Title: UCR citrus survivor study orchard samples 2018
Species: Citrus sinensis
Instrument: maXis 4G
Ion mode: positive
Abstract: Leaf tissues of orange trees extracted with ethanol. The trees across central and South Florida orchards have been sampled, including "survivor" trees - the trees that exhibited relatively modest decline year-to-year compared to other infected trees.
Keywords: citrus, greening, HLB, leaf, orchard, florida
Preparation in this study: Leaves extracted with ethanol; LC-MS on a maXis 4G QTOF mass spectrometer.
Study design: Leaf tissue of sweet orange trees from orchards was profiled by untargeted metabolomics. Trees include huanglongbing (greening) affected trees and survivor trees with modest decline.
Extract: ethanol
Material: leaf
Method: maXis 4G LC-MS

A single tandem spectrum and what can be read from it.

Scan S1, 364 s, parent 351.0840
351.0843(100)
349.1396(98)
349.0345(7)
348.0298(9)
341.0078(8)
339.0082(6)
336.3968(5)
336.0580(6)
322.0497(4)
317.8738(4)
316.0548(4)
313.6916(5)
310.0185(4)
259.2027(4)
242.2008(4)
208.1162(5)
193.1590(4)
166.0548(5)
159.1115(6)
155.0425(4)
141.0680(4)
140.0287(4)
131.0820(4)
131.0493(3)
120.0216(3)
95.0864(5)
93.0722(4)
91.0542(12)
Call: Best ion formula, uncertain: C18H16NaO6+.
